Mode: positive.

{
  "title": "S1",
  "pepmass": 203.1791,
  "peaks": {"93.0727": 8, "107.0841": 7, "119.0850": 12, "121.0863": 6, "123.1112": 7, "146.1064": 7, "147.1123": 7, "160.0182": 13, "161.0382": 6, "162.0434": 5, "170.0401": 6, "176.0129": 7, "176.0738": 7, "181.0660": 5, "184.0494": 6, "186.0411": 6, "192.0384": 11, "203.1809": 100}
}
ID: Tentative composition C15H23+. RT 5.7 min.

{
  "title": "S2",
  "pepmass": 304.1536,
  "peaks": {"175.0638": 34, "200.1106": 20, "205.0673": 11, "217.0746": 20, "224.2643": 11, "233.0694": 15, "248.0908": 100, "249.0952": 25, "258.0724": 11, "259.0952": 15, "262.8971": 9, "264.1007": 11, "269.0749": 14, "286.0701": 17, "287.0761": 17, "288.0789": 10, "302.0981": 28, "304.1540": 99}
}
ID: Tentative composition C17H22NO4+. Estimated probability 0.60. RT 5.7 min.
Peak formulas, by exact mass: 304.1540 C17H22NO4+ precursor; 259.0952 C15H15O4+ (loss of C2H7N); 248.0908 C13H14NO4+ (loss of C4H8)
Structure candidates for C17H21NO4 [M+H]+, most likely first: Preskimmianine, COc1ccc2c(OC)c(CC=C(C)C)c(=O)[nH]c2c1OC, p=0.16; 4,7,8-trimethoxy-3-(3-methylbut-3-enyl)-1H-quinolin-2-one, C=C(C)CCc1c(OC)c2ccc(OC)c(OC)c2[nH]c1=O, p=0.05; 4,5,8-trimethoxy-3-(3-methylbut-2-enyl)-1H-quinolin-2-one, COc1ccc(OC)c2c(OC)c(CC=C(C)C)c(=O)[nH]c12, p=0.04; other, p=0.75

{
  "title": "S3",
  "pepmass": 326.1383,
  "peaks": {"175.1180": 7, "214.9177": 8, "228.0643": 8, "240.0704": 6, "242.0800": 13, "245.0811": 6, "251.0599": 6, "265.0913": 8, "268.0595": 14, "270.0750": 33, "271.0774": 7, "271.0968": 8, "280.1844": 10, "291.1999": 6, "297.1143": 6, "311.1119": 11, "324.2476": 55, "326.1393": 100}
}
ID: Tentative composition C19H20NO4+. RT 5.7 min.

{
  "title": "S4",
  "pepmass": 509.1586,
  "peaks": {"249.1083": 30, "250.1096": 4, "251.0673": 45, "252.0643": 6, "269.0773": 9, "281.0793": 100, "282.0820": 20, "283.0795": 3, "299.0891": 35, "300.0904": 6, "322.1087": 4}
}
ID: C29H26NaO7+; most likely C29H26O7 as [M+Na]+. No structure assigned. A better scan would help confirm this. Estimated probability 0.76. RT 5.8 min.
Peak formulas, by exact mass: 269.0773 C14H14NaO4+; 251.0673 C14H12NaO3+

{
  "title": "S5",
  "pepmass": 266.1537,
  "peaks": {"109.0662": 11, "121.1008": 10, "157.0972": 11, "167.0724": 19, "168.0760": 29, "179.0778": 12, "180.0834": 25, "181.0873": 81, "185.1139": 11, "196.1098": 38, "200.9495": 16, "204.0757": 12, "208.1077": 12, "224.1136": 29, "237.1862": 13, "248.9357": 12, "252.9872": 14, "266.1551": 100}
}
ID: C18H20NO+; most likely C18H19NO as [M+H]+. No structure assigned. RT 5.8 min.

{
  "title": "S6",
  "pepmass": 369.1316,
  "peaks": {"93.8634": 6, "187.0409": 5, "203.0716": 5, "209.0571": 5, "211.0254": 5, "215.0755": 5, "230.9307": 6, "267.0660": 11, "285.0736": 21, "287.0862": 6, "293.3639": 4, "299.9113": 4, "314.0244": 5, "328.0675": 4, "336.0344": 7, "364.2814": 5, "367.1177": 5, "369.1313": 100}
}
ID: Tentative composition C19H22NaO6+. RT 5.9 min.

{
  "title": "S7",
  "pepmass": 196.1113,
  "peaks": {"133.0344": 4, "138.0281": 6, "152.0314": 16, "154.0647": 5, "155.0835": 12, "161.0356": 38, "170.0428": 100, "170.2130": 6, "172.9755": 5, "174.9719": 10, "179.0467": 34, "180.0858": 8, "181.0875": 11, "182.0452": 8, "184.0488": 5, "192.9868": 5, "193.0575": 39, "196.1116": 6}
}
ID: Tentative composition C14H14N+. Some main peaks are unassigned, so the spectrum may be mixed. RT 5.9 min.

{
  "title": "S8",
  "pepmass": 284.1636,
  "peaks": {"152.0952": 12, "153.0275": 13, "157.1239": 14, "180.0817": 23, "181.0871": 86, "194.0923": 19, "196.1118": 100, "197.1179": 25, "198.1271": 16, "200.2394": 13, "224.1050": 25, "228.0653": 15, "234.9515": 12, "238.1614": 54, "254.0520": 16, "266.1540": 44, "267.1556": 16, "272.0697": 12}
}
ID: C18H22NO2+; most likely C18H21NO2 as [M+H]+. No structure assigned. Estimated probability 0.83. RT 5.9 min.
Peak formulas, by exact mass: 266.1540 C18H20NO+ (loss of H2O); 224.1050 C15H14NO+ (loss of C3H8O); 198.1271 C14H16N+ (loss of C4H6O2); 196.1118 C14H14N+ (loss of C4H8O2); 180.0817 C13H10N+

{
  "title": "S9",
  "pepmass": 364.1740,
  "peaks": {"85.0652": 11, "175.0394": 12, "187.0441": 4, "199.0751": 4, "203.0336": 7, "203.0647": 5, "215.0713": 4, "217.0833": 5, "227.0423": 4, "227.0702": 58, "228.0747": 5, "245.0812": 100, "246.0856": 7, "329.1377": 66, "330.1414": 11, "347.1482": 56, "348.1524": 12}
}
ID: [M+NH4]+ of C19H22O6; a weak lead is CC(C)CC(=O)OC1C(O)c2c(ccc3ccc(=O)oc23)OC1(C)C or something close to it. Likely class: Coumarins and derivatives. Estimated probability 0.51. RT 5.9 min.
Peak formulas, by exact mass: 347.1482 C19H23O6+ (loss of NH3); 329.1377 C19H21O5+ (loss of H2O + NH3); 245.0812 C14H13O4+; 203.0336 C11H7O4+; 175.0394 C10H7O3+; 85.0652 C5H9O+
Structure candidates for C19H22O6 [M+NH4]+, most likely first: CC(C)CC(=O)OC1C(O)c2c(ccc3ccc(=O)oc23)OC1(C)C, p=0.34; CC(C)CC(=O)OC1c2c(ccc3ccc(=O)oc23)OC(C)(C)C1O, p=0.08; CCC(C)C(=O)OC1C(O)c2c(ccc3ccc(=O)oc23)OC1(C)C, p=0.06; CCC(C)C(=O)OC1c2c(ccc3ccc(=O)oc23)OC(C)(C)C1O, p=0.03; other, p=0.49

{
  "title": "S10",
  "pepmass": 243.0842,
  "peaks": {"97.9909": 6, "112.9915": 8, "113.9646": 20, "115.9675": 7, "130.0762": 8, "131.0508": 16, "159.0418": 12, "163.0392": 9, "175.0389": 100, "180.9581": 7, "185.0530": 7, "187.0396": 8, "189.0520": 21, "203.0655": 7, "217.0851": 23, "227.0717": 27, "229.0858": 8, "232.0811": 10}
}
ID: Probably not a sample metabolite as such: calcium adduct ion, CaC9H19N2OS+. Estimated probability 0.59. RT 5.9 min.

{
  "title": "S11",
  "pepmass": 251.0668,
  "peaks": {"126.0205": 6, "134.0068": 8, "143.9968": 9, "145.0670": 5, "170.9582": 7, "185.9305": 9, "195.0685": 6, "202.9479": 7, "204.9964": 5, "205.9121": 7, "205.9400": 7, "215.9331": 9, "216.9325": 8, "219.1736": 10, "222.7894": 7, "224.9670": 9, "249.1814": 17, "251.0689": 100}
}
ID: Composition C14H12NaO3+; not identified further. Another ion of the same compound would help confirm this. RT 6.0 min.

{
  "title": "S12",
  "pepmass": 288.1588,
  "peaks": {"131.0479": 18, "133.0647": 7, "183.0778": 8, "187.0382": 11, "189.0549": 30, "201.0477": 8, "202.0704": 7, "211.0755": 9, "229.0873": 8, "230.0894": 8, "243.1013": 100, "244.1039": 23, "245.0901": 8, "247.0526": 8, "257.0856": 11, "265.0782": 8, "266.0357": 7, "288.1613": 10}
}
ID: Tentative composition C17H22NO3+. Estimated probability 0.81. RT 6.0 min.
Peak formulas, by exact mass: 288.1613 C17H22NO3+ precursor; 243.1013 C15H15O3+ (loss of C2H7N); 229.0873 C14H13O3+ (loss of C3H9N); 211.0755 C14H11O2+ (loss of C3H11NO); 189.0549 C11H9O3+ (loss of C6H13N); 187.0382 C11H7O3+; 133.0647 C9H9O+; 131.0479 C9H7O+

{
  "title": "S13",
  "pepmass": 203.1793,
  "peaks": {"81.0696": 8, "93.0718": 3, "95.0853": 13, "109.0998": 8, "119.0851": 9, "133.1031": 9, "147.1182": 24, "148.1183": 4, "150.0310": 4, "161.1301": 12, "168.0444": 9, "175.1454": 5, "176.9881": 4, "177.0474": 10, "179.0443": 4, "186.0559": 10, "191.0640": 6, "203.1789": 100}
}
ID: Composition C15H23+; not identified further. RT 6.2 min.

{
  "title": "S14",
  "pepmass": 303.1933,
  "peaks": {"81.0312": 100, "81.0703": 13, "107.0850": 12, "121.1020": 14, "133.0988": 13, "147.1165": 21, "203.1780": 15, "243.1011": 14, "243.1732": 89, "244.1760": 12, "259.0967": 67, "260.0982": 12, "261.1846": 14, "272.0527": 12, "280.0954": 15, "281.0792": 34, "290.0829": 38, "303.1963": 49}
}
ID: Tentative composition C17H28NaO3+. A better scan would help confirm this. Estimated probability 0.88. RT 6.2 min.
Peak formulas, by exact mass: 303.1963 C17H28NaO3+ precursor; 261.1846 C17H25O2+ (loss of H3NaO); 147.1165 C11H15+; 121.1020 C9H13+; 107.0850 C8H11+; 81.0703 C6H9+; 81.0312 C3H6NaO+
Structure candidates for C17H28O3 [M+Na]+, most likely first: 10-O-Acetylisocalamendiol, C=C1CCC2C(C)(OC(C)=O)CCC(C(C)C)C2(O)C1, p=0.11; Junceol A, CC(=O)OC(C)(C)C1C=C2C(C)CCC(O)C2(C)CC1, p=0.06; [(6Z)-3,7,11-trimethyl-10-oxododeca-1,6-dien-3-yl] acetate, C=CC(C)(CCC=C(C)CCC(=O)C(C)C)OC(C)=O, p=0.03; other, p=0.80

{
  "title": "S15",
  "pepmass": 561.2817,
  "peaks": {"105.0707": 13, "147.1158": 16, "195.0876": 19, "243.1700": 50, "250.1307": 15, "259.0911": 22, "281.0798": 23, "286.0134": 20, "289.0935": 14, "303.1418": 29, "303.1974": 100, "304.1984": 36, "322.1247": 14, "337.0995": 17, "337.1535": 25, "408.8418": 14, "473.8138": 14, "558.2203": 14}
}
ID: Small ions: 105.0707 C8H9+. RT 6.2 min.

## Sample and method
Source: Citrus sinensis
Acquired on: maXis 4G
Study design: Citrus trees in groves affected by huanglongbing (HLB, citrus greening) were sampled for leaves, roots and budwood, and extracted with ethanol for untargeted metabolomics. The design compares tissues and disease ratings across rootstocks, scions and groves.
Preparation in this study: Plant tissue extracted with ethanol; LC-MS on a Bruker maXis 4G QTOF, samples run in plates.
This injection: health: Sick; material: Roots; genotype: rootstock: Sour Orange; hlb disease rating: 3.5; strain: Parson Brown
Project: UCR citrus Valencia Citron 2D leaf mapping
